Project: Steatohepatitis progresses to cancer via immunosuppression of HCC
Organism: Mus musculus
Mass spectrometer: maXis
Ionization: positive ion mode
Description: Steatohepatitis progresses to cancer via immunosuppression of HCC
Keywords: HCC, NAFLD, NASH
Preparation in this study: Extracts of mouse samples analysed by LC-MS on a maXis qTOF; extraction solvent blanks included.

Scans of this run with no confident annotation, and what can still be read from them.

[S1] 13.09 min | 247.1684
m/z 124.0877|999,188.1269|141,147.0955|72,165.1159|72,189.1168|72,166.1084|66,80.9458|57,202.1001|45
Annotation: Tentative composition C16H23O2+.

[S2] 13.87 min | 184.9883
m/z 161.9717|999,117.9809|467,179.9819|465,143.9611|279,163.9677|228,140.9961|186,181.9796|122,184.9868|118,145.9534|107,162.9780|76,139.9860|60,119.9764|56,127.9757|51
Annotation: Likely inorganic or metal-containing ion.

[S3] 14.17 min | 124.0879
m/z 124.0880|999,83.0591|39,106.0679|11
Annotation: Tentative composition C6H10N3+. A better scan would help confirm this.
Annotated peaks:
  124.0880 C6H10N3+ precursor
  83.0591 C4H7N2+ (C2H3N lost)

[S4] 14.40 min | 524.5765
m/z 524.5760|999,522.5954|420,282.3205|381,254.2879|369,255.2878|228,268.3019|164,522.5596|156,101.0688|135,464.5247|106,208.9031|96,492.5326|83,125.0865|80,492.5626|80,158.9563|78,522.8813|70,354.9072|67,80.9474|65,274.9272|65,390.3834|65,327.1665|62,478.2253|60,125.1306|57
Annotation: The ion is C35H74NO+. A better scan would help confirm this. Much of the strong signal is not assigned to this ion.

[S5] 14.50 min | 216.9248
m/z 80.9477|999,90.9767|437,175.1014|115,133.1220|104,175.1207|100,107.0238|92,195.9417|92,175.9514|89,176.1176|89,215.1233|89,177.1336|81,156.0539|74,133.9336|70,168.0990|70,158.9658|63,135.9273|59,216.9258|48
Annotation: Probably not a sample metabolite as such: salt cluster ion, C2H2O4ClNa4+. A better scan would help confirm this.

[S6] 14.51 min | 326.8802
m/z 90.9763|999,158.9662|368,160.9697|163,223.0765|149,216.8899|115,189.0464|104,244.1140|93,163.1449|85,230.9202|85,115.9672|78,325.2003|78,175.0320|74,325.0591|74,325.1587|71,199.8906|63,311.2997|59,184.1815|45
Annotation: Likely inorganic or metal-containing ion. A better scan would help confirm this.

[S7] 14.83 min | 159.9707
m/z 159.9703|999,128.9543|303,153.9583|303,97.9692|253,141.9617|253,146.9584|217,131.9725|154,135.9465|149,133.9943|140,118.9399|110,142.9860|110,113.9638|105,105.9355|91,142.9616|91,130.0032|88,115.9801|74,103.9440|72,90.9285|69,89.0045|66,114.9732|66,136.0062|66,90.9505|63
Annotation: Tentative composition C4H2NO4S+. A better scan would help confirm this.

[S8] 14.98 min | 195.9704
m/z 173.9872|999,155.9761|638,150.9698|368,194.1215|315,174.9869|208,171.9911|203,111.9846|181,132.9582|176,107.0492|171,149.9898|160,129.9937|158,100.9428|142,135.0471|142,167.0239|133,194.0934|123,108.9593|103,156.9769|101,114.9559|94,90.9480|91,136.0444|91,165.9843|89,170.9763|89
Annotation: Likely inorganic or metal-containing ion. A better scan would help confirm this.

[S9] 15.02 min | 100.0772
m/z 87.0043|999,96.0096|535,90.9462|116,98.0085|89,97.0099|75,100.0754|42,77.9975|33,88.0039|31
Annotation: Tentative composition C5H10NO+. Much of the strong signal is not assigned to this ion.
